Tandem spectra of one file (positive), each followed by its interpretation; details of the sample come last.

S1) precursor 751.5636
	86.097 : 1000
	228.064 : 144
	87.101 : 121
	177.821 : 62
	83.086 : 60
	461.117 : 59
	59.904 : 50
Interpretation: Fragments with one fitting formula: 86.097 C5H12N+, 83.086 C6H11+. No confident formula. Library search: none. Observed at 24.0 min.

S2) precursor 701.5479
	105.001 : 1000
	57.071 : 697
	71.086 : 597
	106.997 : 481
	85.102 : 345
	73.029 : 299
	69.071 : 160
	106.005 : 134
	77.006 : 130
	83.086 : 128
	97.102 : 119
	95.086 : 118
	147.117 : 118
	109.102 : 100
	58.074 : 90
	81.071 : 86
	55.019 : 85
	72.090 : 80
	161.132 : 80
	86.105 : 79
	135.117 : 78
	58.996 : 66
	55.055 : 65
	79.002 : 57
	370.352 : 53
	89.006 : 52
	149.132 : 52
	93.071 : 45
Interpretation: Fragments with one fitting formula: 109.102 C8H13+, 97.102 C7H13+, 95.086 C7H11+, 85.102 C6H13+, 83.086 C6H11+, 81.071 C6H9+. No confident formula. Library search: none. Observed at 24.4 min.

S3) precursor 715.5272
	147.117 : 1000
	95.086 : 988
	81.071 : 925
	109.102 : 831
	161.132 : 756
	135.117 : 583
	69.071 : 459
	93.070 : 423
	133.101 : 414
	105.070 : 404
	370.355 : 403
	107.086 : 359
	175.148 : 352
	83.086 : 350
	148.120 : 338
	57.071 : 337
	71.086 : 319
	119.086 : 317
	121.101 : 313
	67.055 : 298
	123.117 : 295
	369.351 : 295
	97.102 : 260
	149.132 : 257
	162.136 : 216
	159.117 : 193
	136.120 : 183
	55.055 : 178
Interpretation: Fragments with one fitting formula: 133.101 C10H13+, 123.117 C9H15+, 121.101 C9H13+, 119.086 C9H11+, 109.102 C8H13+, 107.086 C8H11+, 105.070 C8H9+, 97.102 C7H13+, 95.086 C7H11+, 93.070 C7H9+, 83.086 C6H11+, 81.071 C6H9+, 71.086 C5H11+. No confident formula. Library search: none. Observed at 25.8 min.

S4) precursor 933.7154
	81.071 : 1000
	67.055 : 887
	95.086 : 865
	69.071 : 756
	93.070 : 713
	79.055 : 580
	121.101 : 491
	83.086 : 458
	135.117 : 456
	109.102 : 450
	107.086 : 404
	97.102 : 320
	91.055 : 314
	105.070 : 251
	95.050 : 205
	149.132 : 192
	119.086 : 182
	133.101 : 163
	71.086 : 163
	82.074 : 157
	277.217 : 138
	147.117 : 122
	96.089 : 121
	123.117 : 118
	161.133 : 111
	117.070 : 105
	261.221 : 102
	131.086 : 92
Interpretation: Fragments with one fitting formula: 135.117 C10H15+, 131.086 C10H11+, 123.117 C9H15+, 121.101 C9H13+, 119.086 C9H11+, 117.070 C9H9+, 109.102 C8H13+, 107.086 C8H11+, 105.070 C8H9+, 97.102 C7H13+, 95.086 C7H11+, 95.050 C6H7O+, 93.070 C7H9+, 91.055 C7H7+, 83.086 C6H11+, 81.071 C6H9+, 79.055 C6H7+. No confident formula. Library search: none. Observed at 24.2 min.

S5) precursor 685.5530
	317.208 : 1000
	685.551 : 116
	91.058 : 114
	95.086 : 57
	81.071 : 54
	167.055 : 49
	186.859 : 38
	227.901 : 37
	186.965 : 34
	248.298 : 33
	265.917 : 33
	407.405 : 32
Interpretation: Tentative composition C45H74NaO3+. This scan alone may not settle the call. Observed at 25.0 min.

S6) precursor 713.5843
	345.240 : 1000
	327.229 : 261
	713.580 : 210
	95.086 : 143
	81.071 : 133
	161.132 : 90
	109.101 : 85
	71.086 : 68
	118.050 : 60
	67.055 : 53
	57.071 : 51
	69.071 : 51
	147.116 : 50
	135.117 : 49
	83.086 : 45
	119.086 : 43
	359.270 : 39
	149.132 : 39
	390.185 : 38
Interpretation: Fragments with one fitting formula: 118.050 C4H8NO3+, 109.101 C8H13+, 95.086 C7H11+, 81.071 C6H9+, 71.086 C5H11+, 69.071 C5H9+. No confident formula. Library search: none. Observed at 24.3 min.

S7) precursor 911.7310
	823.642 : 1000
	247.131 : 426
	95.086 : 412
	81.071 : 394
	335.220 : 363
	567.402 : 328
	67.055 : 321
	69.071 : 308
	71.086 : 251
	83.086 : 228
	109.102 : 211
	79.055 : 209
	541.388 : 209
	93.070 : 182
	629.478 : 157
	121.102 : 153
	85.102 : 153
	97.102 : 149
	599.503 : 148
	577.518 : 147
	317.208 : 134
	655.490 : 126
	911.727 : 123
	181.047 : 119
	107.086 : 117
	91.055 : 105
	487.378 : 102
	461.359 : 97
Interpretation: Fragments with one fitting formula: 121.102 C9H13+, 109.102 C8H13+, 107.086 C8H11+, 97.102 C7H13+, 95.086 C7H11+, 93.070 C7H9+, 91.055 C7H7+, 85.102 C6H13+, 83.086 C6H11+, 81.071 C6H9+, 79.055 C6H7+, 71.086 C5H11+. No confident formula. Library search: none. Observed at 24.2 min.

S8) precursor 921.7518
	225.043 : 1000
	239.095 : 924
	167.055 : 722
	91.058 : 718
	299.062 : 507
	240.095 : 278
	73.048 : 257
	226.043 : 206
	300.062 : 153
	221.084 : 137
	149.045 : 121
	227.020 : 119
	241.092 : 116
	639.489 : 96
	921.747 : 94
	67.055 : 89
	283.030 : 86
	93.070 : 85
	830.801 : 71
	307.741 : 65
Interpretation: Reads as siloxane background ion. Observed at 24.1 min.

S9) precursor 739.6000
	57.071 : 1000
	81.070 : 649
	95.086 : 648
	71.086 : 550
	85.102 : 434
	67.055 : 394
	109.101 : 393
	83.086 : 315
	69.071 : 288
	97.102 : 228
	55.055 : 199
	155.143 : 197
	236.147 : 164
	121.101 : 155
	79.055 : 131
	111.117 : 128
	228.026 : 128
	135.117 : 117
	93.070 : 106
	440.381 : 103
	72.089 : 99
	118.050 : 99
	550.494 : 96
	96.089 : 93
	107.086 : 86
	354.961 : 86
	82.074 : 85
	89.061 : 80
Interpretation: Fragments with one fitting formula: 121.101 C9H13+, 111.117 C8H15+, 109.101 C8H13+, 107.086 C8H11+, 97.102 C7H13+, 95.086 C7H11+, 93.070 C7H9+, 85.102 C6H13+, 81.070 C6H9+, 79.055 C6H7+. No confident formula. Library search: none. Observed at 24.9 min.

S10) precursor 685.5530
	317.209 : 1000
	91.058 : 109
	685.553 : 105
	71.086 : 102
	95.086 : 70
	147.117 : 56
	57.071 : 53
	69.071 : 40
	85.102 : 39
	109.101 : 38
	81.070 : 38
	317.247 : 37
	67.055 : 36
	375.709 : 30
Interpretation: Tentative composition C45H74NaO3+. Observed at 24.3 min.

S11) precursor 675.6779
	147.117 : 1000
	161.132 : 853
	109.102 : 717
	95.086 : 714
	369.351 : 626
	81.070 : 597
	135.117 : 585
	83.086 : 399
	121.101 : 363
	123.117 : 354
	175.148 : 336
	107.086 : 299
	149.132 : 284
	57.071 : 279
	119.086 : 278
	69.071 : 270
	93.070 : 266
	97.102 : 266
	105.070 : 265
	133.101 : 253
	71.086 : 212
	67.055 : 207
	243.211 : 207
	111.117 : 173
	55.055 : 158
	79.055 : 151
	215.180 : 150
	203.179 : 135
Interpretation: Fragments with one fitting formula: 135.117 C10H15+, 123.117 C9H15+, 121.101 C9H13+, 119.086 C9H11+, 111.117 C8H15+, 109.102 C8H13+, 107.086 C8H11+, 105.070 C8H9+, 97.102 C7H13+, 95.086 C7H11+, 93.070 C7H9+, 83.086 C6H11+, 81.070 C6H9+, 79.055 C6H7+, 69.071 C5H9+. No confident formula. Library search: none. Observed at 25.6 min.

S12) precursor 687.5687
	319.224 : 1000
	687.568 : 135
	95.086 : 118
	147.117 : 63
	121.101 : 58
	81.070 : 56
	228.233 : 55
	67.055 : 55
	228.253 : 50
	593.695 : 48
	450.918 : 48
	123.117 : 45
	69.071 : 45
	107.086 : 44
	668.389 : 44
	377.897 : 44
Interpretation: Tentative composition C45H76NaO3+. Observed at 25.1 min.

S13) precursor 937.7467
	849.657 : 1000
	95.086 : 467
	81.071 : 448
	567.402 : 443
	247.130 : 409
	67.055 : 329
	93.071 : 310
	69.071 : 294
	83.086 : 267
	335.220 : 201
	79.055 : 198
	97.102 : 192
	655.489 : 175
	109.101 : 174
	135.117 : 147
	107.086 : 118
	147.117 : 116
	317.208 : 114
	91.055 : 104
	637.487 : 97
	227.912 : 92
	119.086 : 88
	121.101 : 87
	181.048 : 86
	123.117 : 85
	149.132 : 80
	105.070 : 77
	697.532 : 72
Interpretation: Tentative composition C57H102NaO8+. Observed at 24.2 min.
Peak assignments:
  67.055 C5H7+
  69.071 C5H9+
  79.055 C6H7+
  81.071 C6H9+
  83.086 C6H11+
  91.055 C7H7+
  93.071 C7H9+
  95.086 C7H11+
  97.102 C7H13+
  105.070 C8H9+
  107.086 C8H11+
  109.101 C8H13+
  119.086 C9H11+
  121.101 C9H13+
  123.117 C9H15+
  135.117 C10H15+
  147.117 C11H15+
  181.048 C7H10NaO4+
  335.220 C18H32NaO4+

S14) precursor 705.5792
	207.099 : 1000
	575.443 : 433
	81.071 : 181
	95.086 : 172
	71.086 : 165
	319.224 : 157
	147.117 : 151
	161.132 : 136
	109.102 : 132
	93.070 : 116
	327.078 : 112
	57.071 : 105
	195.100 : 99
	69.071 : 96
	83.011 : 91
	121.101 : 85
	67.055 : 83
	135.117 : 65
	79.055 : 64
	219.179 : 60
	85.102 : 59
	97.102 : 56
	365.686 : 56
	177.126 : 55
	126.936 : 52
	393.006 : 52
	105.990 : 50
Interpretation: Fragments with one fitting formula: 135.117 C10H15+, 121.101 C9H13+, 109.102 C8H13+, 97.102 C7H13+, 95.086 C7H11+, 93.070 C7H9+, 85.102 C6H13+, 81.071 C6H9+, 79.055 C6H7+. No confident formula. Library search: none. Observed at 24.4 min.

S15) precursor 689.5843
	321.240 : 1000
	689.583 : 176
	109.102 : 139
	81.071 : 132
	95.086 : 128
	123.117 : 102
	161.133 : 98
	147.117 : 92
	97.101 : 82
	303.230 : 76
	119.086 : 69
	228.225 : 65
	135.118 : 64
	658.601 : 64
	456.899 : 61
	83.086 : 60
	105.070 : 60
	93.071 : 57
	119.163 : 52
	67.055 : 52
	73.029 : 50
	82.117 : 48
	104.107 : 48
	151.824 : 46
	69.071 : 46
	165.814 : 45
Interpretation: Tentative composition C45H78NaO3+. Observed at 24.5 min.

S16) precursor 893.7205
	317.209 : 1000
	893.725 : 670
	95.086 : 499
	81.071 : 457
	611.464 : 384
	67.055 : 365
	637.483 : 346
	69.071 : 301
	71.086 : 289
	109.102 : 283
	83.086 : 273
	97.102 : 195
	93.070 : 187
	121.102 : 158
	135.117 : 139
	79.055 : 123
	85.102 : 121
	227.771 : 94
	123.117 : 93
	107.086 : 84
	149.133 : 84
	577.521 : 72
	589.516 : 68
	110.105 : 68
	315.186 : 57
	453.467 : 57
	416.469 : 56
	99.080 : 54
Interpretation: Ion formula C55H98NaO7+; adduct and structure open. Likely class: Glycerolipids. Observed at 24.5 min.
Peak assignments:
  67.055 C5H7+
  69.071 C5H9+
  71.086 C5H11+
  79.055 C6H7+
  81.071 C6H9+
  83.086 C6H11+
  85.102 C6H13+
  93.070 C7H9+
  95.086 C7H11+
  97.102 C7H13+
  99.080 C6H11O+
  107.086 C8H11+
  109.102 C8H13+
  121.102 C9H13+
  123.117 C9H15+
  135.117 C10H15+
  149.133 C11H17+
  453.467 C30H61O2+
  577.521 C37H69O4+
  637.483 C39H66NaO5+
  893.725 C55H98NaO7+ (precursor)

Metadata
Organism or sample type: Homo sapiens
Acquired on: Q Exactive Plus
Material: blood plasma
Extract: MTBE/methanol
Project: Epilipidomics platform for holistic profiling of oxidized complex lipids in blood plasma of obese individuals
